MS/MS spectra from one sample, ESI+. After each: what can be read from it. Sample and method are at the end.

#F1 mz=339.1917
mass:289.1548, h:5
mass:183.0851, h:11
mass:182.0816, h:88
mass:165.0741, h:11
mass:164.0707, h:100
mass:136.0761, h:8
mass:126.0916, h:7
Ion formula probably C17H27N2O5+. Another ion of the same compound would help confirm this. Observed at 3.1 min.
Peak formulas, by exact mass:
289.1548 = C16H21N2O3+
182.0816 = C9H12NO3+
164.0707 = C9H10NO2+
136.0761 = C8H10NO+
126.0916 = C7H12NO+

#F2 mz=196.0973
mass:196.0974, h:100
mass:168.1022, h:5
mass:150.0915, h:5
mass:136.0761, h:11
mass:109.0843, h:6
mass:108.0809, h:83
Ion formula probably C10H14NO3+. Observed at 3.0 min.
Structure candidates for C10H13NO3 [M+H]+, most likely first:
14% 3-(5-formyl-2,4-dimethyl-1H-pyrrol-3-yl)propanoic acid, Cc1[nH]c(C=O)c(C)c1CCC(=O)O
86% other
Peak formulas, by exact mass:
196.0974 = C10H14NO3+ precursor
168.1022 = C9H14NO2+
150.0915 = C9H12NO+
136.0761 = C8H10NO+
108.0809 = C7H10N+

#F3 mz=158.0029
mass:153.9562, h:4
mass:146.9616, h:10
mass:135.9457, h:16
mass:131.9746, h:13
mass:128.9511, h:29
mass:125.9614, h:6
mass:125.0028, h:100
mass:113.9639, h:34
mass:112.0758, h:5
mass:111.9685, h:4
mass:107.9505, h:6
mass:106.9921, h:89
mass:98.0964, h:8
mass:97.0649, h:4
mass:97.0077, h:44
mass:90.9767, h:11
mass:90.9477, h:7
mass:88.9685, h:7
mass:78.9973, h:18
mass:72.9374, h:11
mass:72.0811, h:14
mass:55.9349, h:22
No annotation. Observed at 3.0 min.

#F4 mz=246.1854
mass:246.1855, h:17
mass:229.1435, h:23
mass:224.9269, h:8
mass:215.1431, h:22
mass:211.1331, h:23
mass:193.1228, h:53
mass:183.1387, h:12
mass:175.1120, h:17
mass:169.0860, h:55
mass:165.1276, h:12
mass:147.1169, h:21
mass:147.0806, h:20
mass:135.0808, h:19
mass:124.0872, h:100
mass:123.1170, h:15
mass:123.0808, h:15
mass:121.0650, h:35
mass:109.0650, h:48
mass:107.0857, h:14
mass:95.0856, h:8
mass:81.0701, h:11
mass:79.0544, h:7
Composition C16H24NO+; not identified further. Another ion of the same compound would help confirm this. Observed at 3.0 min.

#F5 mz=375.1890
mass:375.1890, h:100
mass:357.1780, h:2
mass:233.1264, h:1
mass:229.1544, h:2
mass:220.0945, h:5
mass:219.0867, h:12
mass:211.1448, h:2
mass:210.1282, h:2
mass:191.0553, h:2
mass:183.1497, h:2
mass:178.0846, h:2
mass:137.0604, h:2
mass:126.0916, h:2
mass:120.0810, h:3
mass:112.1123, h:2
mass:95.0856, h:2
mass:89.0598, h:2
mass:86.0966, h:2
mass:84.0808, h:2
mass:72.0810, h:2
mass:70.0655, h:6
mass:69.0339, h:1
Neutral losses: H2O to 357.1780. Fragments with one fitting formula: 137.0604 C8H9O2+, 126.0916 C7H12NO+, 120.0810 C8H10N+, 112.1123 C7H14N+, 95.0856 C7H11+, 89.0598 C4H9O2+, 86.0966 C5H12N+, 84.0808 C5H10N+, 72.0810 C4H10N+, 70.0655 C4H8N+, 69.0339 C4H5O+. Tentative formulas, best first: C18H28N2NaO5+ 0.44. Observed at 3.0 min.

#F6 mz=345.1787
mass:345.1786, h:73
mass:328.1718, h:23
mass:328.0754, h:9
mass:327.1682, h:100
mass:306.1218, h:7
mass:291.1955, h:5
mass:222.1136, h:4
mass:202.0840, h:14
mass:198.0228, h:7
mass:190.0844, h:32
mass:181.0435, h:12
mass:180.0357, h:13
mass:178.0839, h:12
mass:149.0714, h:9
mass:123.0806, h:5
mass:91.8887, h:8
Ion formula probably C17H26N2NaO4+. This scan alone may not settle the call. Observed at 3.1 min.
Peak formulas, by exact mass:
345.1786 = C17H26N2NaO4+ precursor
327.1682 = C17H24N2NaO3+
222.1136 = C12H16NO3+
202.0840 = C10H13NNaO2+
190.0844 = C9H13NNaO2+
178.0839 = C8H13NNaO2+
149.0714 = C8H9N2O+
123.0806 = C8H11O+

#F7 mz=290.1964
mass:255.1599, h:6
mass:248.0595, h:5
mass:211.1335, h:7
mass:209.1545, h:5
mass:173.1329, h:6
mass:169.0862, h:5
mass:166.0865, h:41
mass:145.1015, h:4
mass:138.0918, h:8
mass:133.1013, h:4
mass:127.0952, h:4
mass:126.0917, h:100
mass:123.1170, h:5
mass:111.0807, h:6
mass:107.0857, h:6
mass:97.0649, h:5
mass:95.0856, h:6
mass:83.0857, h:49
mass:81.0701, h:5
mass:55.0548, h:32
Ion C14H28NO5+, likely [M+H]+ of C14H27NO5; structure open. This scan alone may not settle the call. Observed at 3.0 min.
Peak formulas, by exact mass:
255.1599 = C14H23O4+
211.1335 = C12H19O3+
209.1545 = C13H21O2+
173.1329 = C13H17+
145.1015 = C11H13+
138.0918 = C8H12NO+
133.1013 = C10H13+
126.0917 = C7H12NO+
123.1170 = C9H15+
111.0807 = C7H11O+
107.0857 = C8H11+
97.0649 = C6H9O+
95.0856 = C7H11+
83.0857 = C6H11+
81.0701 = C6H9+
55.0548 = C4H7+

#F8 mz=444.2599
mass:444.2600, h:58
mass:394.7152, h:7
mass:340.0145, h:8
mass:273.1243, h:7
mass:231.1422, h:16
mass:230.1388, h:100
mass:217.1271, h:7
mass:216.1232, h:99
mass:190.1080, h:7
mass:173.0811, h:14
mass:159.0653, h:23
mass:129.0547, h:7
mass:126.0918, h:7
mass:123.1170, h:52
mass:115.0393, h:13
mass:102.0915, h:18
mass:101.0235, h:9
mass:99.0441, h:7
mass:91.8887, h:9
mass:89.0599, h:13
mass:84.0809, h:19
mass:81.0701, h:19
Ion formula probably C22H38NO8+. Observed at 3.1 min.
Structure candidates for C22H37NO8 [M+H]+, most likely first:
12% CCOC(=O)CCC(=O)OCCN1C(C)(C)CC(OC(=O)CCC(=O)OC)CC1(C)C (in silico)
88% other
Peak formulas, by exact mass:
444.2600 = C22H38NO8+ precursor
230.1388 = C11H20NO4+
216.1232 = C10H18NO4+
190.1080 = C8H16NO4+
173.0811 = C8H13O4+
159.0653 = C7H11O4+
129.0547 = C6H9O3+
126.0918 = C7H12NO+
123.1170 = C9H15+
115.0393 = C5H7O3+
102.0915 = C5H12NO+
101.0235 = C4H5O3+
99.0441 = C5H7O2+
89.0599 = C4H9O2+
84.0809 = C5H10N+
81.0701 = C6H9+

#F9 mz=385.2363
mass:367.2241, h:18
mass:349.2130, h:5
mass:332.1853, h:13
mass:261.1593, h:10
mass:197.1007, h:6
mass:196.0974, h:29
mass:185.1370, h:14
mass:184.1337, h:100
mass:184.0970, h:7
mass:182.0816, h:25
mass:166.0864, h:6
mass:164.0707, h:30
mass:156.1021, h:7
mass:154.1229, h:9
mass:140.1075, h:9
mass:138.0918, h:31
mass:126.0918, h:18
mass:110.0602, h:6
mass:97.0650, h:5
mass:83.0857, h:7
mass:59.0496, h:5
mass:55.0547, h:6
Fragments with one fitting formula: 156.1021 C8H14NO2+, 154.1229 C9H16NO+, 140.1075 C8H14NO+, 138.0918 C8H12NO+, 126.0918 C7H12NO+, 110.0602 C6H8NO+, 97.0650 C6H9O+, 83.0857 C6H11+, 59.0496 C3H7O+, 55.0547 C4H7+. Observed at 3.1 min.

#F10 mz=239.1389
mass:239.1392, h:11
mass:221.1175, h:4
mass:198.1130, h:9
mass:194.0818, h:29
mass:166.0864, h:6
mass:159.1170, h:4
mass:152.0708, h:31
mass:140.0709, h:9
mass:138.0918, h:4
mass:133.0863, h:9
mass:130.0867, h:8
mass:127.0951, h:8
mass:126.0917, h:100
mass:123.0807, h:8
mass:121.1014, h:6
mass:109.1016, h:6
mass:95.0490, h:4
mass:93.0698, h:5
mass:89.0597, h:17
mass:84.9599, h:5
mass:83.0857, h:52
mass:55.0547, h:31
Composition C12H19N2O3+; not identified further. This scan alone may not settle the call. Observed at 3.0 min.
Structure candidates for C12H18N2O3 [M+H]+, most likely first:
14% Secobarbital, C=CCC1(C(C)CCC)C(O)=NC(=O)N=C1O
86% other
Peak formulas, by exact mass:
239.1392 = C12H19N2O3+ precursor
198.1130 = C10H16NO3+
194.0818 = C10H12NO3+
166.0864 = C9H12NO2+
152.0708 = C8H10NO2+
140.0709 = C7H10NO2+
138.0918 = C8H12NO+
130.0867 = C6H12NO2+
126.0917 = C7H12NO+
123.0807 = C8H11O+
121.1014 = C9H13+
109.1016 = C8H13+
95.0490 = C6H7O+
93.0698 = C7H9+
83.0857 = C6H11+
55.0547 = C4H7+

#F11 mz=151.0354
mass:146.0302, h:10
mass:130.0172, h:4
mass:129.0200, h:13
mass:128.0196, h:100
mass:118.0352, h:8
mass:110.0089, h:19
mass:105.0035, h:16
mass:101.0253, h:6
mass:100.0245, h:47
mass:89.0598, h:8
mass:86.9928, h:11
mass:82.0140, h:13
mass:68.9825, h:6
Likely magnesium adduct ion: MgC5H7N2O2+. Observed at 3.1 min.

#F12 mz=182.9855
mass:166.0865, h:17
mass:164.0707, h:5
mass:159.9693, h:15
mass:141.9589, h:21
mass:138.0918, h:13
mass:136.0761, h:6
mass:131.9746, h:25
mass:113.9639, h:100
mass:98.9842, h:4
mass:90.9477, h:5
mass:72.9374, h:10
Reads as inorganic or metal-containing ion. Observed at 3.1 min.

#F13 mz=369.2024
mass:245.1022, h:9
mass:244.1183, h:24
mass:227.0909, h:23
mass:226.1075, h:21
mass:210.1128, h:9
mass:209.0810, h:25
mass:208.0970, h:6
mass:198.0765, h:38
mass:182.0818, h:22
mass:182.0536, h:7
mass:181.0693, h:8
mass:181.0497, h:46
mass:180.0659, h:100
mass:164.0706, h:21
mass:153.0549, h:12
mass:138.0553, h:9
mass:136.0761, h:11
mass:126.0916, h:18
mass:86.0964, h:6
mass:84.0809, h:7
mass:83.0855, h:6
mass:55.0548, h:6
Tentative formulas, best first: C18H29N2O6+ 0.60. Top candidate: [M+H]+ of C18H28N2O6. Assuming C18H29N2O6+: main product ions: 245.1022 C11H17O6+, 244.1183 C11H18NO5+, 227.0909 C11H15O5+, 226.1075 C11H16NO4+, 210.1128 C11H16NO3+, 209.0810 C11H13O4+, 208.0970 C11H14NO3+, 198.0765 C9H12NO4+, 182.0818 C9H12NO3+, 181.0497 C9H9O4+, 180.0659 C9H10NO3+, 164.0706 C9H10NO2+, 153.0549 C8H9O3+, 138.0553 C7H8NO2+, 136.0761 C8H10NO+, 126.0916 C7H12NO+, 86.0964 C5H12N+, 84.0809 C5H10N+, 83.0855 C6H11+, 55.0548 C4H7+. Observed at 3.0 min.

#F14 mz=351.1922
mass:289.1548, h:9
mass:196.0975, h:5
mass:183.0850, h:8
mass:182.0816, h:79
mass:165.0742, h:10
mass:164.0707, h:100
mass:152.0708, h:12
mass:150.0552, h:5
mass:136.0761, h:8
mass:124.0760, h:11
Fragments with one fitting formula: 152.0708 C8H10NO2+, 136.0761 C8H10NO+, 124.0760 C7H10NO+. Tentative formulas, best first: C18H27N2O5+ 0.15. Observed at 3.1 min.

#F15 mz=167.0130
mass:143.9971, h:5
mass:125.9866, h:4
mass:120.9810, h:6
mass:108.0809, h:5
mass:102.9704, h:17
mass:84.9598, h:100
Reads as inorganic or metal-containing ion. Observed at 3.1 min.
